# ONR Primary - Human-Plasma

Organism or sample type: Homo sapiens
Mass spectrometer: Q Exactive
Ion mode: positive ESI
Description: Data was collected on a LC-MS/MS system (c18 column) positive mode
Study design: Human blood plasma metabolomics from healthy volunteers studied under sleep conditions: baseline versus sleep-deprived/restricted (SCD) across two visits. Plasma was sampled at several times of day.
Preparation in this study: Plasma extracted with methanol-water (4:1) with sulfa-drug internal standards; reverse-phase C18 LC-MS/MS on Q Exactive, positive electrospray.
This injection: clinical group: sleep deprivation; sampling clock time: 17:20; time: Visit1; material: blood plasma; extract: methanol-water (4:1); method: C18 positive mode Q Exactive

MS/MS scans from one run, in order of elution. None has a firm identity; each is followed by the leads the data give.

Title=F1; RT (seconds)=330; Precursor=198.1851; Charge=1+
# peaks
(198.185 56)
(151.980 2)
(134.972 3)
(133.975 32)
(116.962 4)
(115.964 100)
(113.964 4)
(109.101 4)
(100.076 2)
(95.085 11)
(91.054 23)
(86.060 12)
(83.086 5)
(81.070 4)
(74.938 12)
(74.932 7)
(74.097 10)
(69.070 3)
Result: Composition C12H24NO+; not identified further. This scan alone may not settle the call. Some main peaks are unassigned, so the spectrum may be mixed.

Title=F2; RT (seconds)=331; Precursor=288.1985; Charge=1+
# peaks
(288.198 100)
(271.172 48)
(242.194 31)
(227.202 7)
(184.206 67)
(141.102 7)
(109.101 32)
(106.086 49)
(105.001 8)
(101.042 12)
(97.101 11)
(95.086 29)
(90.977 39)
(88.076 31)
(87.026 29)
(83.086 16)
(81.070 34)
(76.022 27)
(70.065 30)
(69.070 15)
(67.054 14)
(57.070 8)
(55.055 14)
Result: C15H30NO2S+; most likely C15H29NO2S as [M+H]+. No structure assigned. This scan alone may not settle the call. (p = 0.73).
Peak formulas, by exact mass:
55.055 C4H7+
57.070 C4H9+
67.054 C5H7+
69.070 C5H9+
70.065 C4H8N+
76.022 C2H6NS+
81.070 C6H9+
83.086 C6H11+
87.026 C4H7S+
88.076 C4H10NO+
95.086 C7H11+
97.101 C7H13+
101.042 C5H9S+
105.001 C3H5O2S+
106.086 C4H12NO2+
109.101 C8H13+
184.206 C12H26N+
242.194 C14H28NS+ loss of CH2O2
271.172 C15H27O2S+ loss of NH3
288.198 C15H30NO2S+ (precursor)
Candidates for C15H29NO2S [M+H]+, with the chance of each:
2-undecyl-1,3-thiazolidine-4-carboxylic Acid, CCCCCCCCCCCC1NC(C(=O)O)CS1, p=40%
none of these, p=60%

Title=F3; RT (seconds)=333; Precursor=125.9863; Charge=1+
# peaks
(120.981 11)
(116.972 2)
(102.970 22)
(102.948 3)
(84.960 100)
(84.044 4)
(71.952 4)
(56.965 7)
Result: Reads as calcium adduct ion (CaC3H4NO2+). (p = 0.65)

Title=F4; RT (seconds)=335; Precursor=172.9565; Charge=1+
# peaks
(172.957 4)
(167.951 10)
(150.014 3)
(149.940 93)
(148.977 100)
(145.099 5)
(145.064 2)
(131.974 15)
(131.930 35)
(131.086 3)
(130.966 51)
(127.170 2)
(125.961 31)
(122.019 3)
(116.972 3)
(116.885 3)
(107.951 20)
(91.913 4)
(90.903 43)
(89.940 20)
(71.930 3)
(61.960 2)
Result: Reads as inorganic or metal-containing ion. (p = 0.80)

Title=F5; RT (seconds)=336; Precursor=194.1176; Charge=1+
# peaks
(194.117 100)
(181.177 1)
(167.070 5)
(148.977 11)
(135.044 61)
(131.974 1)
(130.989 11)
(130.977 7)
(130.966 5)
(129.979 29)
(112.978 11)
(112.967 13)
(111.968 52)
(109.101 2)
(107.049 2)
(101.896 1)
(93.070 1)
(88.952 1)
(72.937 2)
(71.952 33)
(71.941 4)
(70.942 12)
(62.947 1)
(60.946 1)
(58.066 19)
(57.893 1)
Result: Tentatively (4-carboxyphenyl)methyl-trimethylazanium, C[N+](C)(C)Cc1ccc(C(=O)O)cc1 (C11H16NO2, [M]+).

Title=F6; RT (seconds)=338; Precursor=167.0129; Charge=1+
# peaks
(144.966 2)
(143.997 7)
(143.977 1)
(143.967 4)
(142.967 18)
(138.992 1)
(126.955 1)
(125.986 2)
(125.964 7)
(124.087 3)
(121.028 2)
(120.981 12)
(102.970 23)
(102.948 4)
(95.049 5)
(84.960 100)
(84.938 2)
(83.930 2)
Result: Reads as inorganic or metal-containing ion. (p = 0.80)

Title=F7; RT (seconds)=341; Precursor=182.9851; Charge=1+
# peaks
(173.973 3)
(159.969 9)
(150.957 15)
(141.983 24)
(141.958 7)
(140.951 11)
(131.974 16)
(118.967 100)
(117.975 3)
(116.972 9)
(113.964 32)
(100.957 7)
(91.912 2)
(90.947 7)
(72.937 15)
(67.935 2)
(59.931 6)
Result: Reads as inorganic or metal-containing ion. (p = 0.80)

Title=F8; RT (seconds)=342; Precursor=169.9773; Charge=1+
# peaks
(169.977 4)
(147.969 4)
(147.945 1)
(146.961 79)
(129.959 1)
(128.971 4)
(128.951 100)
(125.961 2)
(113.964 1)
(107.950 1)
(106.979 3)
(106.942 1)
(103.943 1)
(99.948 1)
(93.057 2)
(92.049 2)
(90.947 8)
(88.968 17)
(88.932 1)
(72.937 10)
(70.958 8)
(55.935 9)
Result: Reads as inorganic or metal-containing ion. (p = 0.80)
